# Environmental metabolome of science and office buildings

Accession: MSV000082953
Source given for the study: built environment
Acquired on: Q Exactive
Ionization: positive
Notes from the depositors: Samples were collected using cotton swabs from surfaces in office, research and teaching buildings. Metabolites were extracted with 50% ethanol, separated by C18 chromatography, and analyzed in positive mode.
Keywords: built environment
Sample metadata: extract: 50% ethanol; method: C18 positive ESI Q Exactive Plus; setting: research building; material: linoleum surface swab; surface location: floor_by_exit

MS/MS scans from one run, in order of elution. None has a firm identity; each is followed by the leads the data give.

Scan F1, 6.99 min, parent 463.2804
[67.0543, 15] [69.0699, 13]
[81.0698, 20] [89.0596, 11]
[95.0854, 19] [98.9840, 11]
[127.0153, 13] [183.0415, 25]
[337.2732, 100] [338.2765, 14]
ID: [M+H]+ of C23H43O7P; a weak lead is CCCCCC=CCC=CCCCCCCCC(=O)OCC(O)COP(=O)(O)OCC or something close to it. Class: Glycerophospholipids. (p = 0.59).
Fragment ions: m/z 67.0543 C5H7+; m/z 69.0699 C5H9+; m/z 81.0698 C6H9+; m/z 89.0596 C4H9O2+; m/z 95.0854 C7H11+; m/z 98.9840 H4O4P+; m/z 127.0153 C2H8O4P+; m/z 183.0415 C5H12O5P+; m/z 337.2732 C21H37O3+
Ranked candidates for C23H43O7P [M+H]+: CCCCCC=CCC=CCCCCCCCC(=O)OCC(O)COP(=O)(O)OCC: 59%; CCCCCC=CCC=CCCCCCCCC(=O)OC(CO)COP(=O)(O)OCC (in silico): 3%; other: 38%

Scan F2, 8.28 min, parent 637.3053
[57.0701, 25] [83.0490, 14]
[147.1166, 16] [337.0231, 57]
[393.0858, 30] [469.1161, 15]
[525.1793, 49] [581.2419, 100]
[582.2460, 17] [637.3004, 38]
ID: Tentative composition C33H51O8P2+. (p = 0.58).
Fragment ions: m/z 57.0701 C4H9+; m/z 83.0490 C5H7O+; m/z 147.1166 C11H15+; m/z 337.0231 C11H15O8P2+; m/z 393.0858 C15H23O8P2+; m/z 469.1161 C21H27O8P2+; m/z 525.1793 C25H35O8P2+; m/z 581.2419 C29H43O8P2+ loss of C4H8; m/z 637.3004 C33H51O8P2+ precursor
Ranked candidates for C33H50O8P2 [M+H]+: CC(C)(C)c1ccc(OP2(=O)OCC3(CO2)COP(=O)(Oc2ccc(C(C)(C)C)cc2C(C)(C)C)OC3)c(C(C)(C)C)c1: 47%; other: 53%

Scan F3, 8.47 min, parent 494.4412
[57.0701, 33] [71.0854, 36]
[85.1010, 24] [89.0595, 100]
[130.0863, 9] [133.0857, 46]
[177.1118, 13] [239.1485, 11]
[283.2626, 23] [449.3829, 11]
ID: Ion C27H60NO6+, likely [M+NH4]+ of C27H56O6; structure open. Class: Organooxygen compounds. This scan alone may not settle the call. (p = 0.84).
Fragment ions: m/z 57.0701 C4H9+; m/z 71.0854 C5H11+; m/z 85.1010 C6H13+; m/z 239.1485 C10H23O6+; m/z 449.3829 C25H53O6+ loss of C2H7N
Ranked candidates for C27H56O6 [M+NH4]+: CCCCCCCCCCCCCCCCCOCCOCCOCCOCCOCCO: 42%; other: 58%

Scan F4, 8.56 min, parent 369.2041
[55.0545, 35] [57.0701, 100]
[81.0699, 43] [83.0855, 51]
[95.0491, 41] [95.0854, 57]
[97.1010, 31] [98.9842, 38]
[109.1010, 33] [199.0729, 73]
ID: By mass alone: 109.1010 C8H13+, 97.1010 C7H13+, 95.0854 C7H11+, 95.0491 C6H7O+, 83.0855 C6H11+, 81.0699 C6H9+, 57.0701 C4H9+, 55.0545 C4H7+.

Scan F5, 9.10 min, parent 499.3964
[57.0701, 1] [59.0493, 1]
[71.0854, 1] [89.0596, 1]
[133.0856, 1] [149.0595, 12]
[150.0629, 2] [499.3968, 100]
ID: By mass alone: 133.0856 C6H13O3+, 89.0596 C4H9O2+, 71.0854 C5H11+, 59.0493 C3H7O+, 57.0701 C4H9+. Formula candidates: C27H56NaO6+ (score 0.23, explains 87%).

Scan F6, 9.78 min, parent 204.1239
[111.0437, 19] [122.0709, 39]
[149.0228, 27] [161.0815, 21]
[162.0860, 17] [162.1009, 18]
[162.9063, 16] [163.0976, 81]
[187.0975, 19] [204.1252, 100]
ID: Tentative composition C10H14N5+. (p = 0.57).
Fragment ions: m/z 122.0709 C6H8N3+ loss of C4H6N2; m/z 161.0815 C8H9N4+ loss of C2H5N; m/z 163.0976 C8H11N4+ loss of C2H3N; m/z 187.0975 C10H11N4+ loss of NH3; m/z 204.1252 C10H14N5+ precursor

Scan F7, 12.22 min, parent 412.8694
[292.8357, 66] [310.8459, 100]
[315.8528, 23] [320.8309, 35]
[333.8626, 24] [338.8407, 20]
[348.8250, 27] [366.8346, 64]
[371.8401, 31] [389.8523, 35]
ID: Reads as inorganic or metal-containing ion. (p = 0.80)
